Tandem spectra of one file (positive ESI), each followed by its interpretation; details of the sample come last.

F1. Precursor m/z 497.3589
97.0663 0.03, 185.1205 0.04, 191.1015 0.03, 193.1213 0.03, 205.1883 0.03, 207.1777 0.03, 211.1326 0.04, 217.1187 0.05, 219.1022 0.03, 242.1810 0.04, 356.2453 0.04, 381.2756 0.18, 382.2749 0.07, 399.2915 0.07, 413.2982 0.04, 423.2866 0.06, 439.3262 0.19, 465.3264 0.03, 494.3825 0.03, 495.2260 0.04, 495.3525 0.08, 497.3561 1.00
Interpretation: Ion formula probably C30H50NaO4+. A better scan would help confirm this. RT 484 s.

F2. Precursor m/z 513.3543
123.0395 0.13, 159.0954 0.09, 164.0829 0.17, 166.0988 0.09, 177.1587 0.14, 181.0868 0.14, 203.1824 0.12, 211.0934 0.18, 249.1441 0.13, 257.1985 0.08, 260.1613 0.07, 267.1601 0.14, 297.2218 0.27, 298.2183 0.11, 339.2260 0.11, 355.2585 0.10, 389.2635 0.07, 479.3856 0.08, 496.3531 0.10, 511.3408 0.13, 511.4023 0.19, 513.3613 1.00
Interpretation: Ion formula probably C32H49O5+. A better scan would help confirm this. RT 485 s.

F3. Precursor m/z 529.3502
101.0746 0.23, 123.0443 0.37 "C7H7O2+", 151.1128 0.25 "C10H15O+", 161.1292 0.27, 175.1467 0.85, 187.1517 0.25, 188.1557 0.26, 219.1274 0.22, 269.2252 0.35, 270.2325 0.23, 281.2323 0.31, 287.1980 0.32, 288.2012 0.21, 295.1465 0.30, 295.1932 0.22, 329.2451 0.33, 407.3378 0.64 "C22H47O6+", 408.3335 0.34, 449.3324 0.60, 467.3483 1.00 "C29H48NaO3+ loss of CH2O3", 468.3603 0.25, 527.3906 0.41
Interpretation: Ion formula probably C30H50NaO6+. A better scan would help confirm this. RT 477 s.

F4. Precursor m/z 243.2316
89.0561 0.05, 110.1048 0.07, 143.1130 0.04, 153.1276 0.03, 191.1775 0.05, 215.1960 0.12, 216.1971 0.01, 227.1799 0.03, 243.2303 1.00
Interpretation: Ion formula probably C15H31O2+. RT 476 s.

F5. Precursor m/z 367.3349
91.0524 0.03, 95.0879 0.03, 97.1011 0.08 "C7H13+", 109.1008 0.05 "C8H13+", 133.1006 0.04 "C10H13+", 145.0997 0.08 "C11H13+", 147.1158 0.07 "C11H15+", 159.1150 0.13, 160.1198 0.05, 161.1309 0.03 "C12H17+", 163.1504 0.05, 173.1317 0.07 "C13H17+", 199.1454 0.03, 201.1617 0.03, 219.2097 0.03 "C16H27+", 227.1806 0.03 "C17H23+", 241.1930 0.05 "C18H25+", 247.2410 0.06 "C18H31+", 255.2087 0.05 "C19H27+", 261.2547 0.03, 273.2564 0.02 "C20H33+ loss of C7H10", 367.3368 1.00 "C27H43+ (precursor)"
Interpretation: The ion is C27H43+. RT 478 s.
Ranked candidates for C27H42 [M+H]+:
- CC(C)CCCC(C)C1CCC2C3=CC=C4C=CCCC4(C)C3CCC21C: 0.16
- none of these: 0.84

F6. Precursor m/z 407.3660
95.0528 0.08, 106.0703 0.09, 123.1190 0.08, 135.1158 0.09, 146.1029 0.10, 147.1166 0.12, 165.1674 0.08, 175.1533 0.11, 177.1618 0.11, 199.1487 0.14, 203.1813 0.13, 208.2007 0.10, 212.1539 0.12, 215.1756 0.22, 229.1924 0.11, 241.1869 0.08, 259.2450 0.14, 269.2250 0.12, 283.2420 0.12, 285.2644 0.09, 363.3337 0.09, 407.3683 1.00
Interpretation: Ion formula probably C30H47+. A better scan would help confirm this. RT 484 s.

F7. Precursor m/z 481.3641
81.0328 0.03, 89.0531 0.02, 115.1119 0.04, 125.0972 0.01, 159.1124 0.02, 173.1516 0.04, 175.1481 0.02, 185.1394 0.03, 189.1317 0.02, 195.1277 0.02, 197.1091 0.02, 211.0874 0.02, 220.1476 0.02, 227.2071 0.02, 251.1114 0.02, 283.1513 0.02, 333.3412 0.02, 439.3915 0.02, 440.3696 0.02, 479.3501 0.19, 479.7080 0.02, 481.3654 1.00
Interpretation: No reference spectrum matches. No confident formula. Small ions: 125.0972 C8H13O+. RT 488 s.

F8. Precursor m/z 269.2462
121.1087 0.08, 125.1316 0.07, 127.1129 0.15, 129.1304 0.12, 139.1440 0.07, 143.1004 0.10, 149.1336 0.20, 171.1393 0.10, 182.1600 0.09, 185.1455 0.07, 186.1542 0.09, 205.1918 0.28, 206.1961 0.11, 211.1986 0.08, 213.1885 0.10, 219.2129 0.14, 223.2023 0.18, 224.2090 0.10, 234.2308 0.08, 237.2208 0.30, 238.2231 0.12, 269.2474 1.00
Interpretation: Ion formula probably C17H33O2+. RT 484 s.

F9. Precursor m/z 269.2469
95.0874 0.12, 97.0638 0.21 "C6H9O+", 97.1048 0.10, 111.1172 0.10 "C8H15+", 121.0987 0.10, 123.1186 0.13, 135.1182 0.14, 139.1117 0.08 "C9H15O+", 143.1079 0.14, 149.1366 0.14, 153.1548 0.08, 171.1406 0.15, 181.1544 0.08, 195.2094 0.08 "C14H27+ loss of C3H6O2", 199.1672 0.13, 205.1953 0.16 "C15H25+ loss of C2H8O2", 213.1888 0.08, 219.2097 0.24 "C16H27+ loss of CH6O2", 223.2063 0.36 "C15H27O+ loss of C2H6O", 237.2195 0.91 "C16H29O+ loss of CH4O", 238.2275 0.16, 269.2451 1.00 "C17H33O2+ (precursor)"
Interpretation: Tentatively the lipid FA 16:1 methyl ester (C17H32O2, [M+H]+). RT 485 s.

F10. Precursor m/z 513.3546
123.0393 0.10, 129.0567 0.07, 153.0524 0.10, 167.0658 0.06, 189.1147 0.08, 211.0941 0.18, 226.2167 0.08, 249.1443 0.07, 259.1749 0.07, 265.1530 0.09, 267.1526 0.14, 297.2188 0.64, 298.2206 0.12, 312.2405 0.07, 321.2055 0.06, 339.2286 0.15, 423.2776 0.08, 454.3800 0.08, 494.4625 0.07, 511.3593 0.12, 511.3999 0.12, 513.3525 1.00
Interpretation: Ion formula probably C32H49O5+. A better scan would help confirm this. RT 486 s.

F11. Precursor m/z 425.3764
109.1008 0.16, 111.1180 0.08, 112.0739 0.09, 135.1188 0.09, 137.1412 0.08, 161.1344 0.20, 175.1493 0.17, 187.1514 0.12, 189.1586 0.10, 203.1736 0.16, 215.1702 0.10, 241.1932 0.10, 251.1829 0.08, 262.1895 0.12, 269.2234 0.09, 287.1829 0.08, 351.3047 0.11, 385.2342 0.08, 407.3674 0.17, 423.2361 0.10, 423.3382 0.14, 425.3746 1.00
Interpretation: Ion formula probably C30H49O+. RT 488 s.

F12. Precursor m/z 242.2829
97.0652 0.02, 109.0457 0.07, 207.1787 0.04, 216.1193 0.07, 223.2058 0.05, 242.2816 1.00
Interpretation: Ion formula probably C16H36N+. RT 487 s.

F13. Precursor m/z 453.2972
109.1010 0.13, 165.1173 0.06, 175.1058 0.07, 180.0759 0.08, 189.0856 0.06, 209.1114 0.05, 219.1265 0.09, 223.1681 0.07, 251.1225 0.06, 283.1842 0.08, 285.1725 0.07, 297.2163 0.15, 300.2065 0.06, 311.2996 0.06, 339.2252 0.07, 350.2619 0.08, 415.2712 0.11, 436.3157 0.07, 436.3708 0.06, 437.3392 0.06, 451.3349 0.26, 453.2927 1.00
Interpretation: Ion formula probably C27H42NaO4+. RT 478 s.

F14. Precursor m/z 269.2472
93.0695 0.03 "C7H9+", 95.0860 0.06 "C7H11+", 97.1024 0.05, 107.0875 0.05, 109.1008 0.12 "C8H13+", 111.1161 0.07 "C8H15+", 123.1173 0.03 "C9H15+", 135.1161 0.07 "C10H15+", 149.1345 0.05, 163.1505 0.12, 167.1429 0.03 "C11H19O+", 177.1609 0.04, 185.1500 0.05, 199.1654 0.05, 205.1943 0.13 "C15H25+ loss of C2H8O2", 213.1875 0.03, 219.2097 0.28 "C16H27+ loss of CH6O2", 220.2085 0.04, 223.2056 0.17 "C15H27O+ loss of C2H6O", 237.2199 0.65 "C16H29O+ loss of CH4O", 238.2249 0.08, 269.2468 1.00 "C17H33O2+ (precursor)"
Interpretation: Tentatively the lipid FA 16:1 methyl ester (C17H32O2, [M+H]+). RT 486 s.

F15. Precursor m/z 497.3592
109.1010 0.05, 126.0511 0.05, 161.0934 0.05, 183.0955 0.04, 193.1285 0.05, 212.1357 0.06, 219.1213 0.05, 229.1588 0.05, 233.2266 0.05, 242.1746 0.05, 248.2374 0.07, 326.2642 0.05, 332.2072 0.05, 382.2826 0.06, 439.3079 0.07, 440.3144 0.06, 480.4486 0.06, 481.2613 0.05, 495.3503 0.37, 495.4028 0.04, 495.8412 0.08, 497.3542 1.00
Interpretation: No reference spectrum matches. No confident formula. Small ions: 109.1010 C8H13+. RT 485 s.

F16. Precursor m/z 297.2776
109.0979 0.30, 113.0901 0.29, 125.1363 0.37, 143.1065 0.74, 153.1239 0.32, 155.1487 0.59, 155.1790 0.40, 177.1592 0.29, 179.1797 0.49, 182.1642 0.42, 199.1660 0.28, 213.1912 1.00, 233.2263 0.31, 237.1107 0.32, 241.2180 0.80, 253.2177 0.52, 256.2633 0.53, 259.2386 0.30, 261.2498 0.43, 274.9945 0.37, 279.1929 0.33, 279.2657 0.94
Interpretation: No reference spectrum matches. No confident formula. Losses from the precursor: H2O to 279.2657. Small ions: 155.1790 C11H23+. RT 480 s.

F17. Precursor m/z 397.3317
95.0819 0.07, 105.0690 0.08 "C8H9+", 107.0827 0.09, 113.0184 0.09, 125.0956 0.07 "C8H13O+", 143.1072 0.11 "C8H15O2+", 149.1279 0.07, 193.1545 0.08, 203.0301 0.07, 219.2183 0.11, 235.1933 0.08, 237.2207 0.37 "C16H29O+", 238.2268 0.06, 255.2425 0.16, 267.1231 0.07, 347.2297 0.06, 350.3418 0.06, 361.3085 0.18 "C24H41O2+ loss of 2 H2O", 362.2710 0.07, 362.3185 0.07, 379.3179 1.00 "C24H43O3+ loss of H2O", 380.3311 0.14
Interpretation: C24H45O4+; most likely C24H44O4 as [M+H]+. No structure assigned. RT 486 s.

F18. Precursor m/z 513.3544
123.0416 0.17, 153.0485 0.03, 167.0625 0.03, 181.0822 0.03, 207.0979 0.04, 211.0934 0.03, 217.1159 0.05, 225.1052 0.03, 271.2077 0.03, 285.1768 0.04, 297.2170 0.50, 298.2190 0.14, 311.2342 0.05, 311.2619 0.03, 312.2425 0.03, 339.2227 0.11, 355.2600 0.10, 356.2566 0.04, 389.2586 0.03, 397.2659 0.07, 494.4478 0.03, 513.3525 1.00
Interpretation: Ion formula probably C32H49O5+. A better scan would help confirm this. RT 489 s.

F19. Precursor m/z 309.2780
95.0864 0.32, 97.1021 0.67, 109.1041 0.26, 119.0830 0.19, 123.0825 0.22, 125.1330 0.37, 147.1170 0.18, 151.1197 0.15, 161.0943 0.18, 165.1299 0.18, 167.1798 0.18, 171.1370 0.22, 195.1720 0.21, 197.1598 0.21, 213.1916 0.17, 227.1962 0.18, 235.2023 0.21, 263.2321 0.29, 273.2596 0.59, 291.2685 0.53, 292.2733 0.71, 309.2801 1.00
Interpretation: The ion is C20H37O2+. RT 478 s.

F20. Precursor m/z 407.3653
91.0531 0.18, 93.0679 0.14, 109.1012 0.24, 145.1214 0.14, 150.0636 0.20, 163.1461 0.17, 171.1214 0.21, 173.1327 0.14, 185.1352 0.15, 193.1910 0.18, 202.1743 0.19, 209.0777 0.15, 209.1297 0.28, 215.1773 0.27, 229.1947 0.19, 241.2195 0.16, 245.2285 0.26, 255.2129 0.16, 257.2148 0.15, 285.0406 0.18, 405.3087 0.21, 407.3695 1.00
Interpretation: Ion formula probably C30H47+. A better scan would help confirm this. Some main peaks are unassigned, so the spectrum may be mixed. RT 478 s.

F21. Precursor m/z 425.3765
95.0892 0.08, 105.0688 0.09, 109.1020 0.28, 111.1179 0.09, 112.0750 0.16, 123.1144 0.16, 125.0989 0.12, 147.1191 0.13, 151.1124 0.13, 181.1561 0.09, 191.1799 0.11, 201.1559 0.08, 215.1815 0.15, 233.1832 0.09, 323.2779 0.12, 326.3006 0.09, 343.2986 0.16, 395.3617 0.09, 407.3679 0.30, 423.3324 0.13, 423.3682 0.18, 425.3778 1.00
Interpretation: The ion is C30H49O+. RT 486 s.

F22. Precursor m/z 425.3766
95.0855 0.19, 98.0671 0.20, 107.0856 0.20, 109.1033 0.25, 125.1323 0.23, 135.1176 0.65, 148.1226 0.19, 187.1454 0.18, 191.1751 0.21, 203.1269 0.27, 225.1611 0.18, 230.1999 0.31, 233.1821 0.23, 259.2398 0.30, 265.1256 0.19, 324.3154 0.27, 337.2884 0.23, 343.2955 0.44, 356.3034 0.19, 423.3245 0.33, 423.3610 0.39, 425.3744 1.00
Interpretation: Ion formula probably C30H49O+. Some main peaks are unassigned, so the spectrum may be mixed. RT 484 s.

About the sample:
Organism or sample type: Homo sapiens
Instrument: maXis
Preparation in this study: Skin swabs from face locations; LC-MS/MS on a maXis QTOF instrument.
Material: facial skin swab
Treatment: Colgate facial cleanser
Time: day 14, 4 hours after use
Title: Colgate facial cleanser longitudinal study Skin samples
Keywords: Facial cleanser, skin, temporal
MassIVE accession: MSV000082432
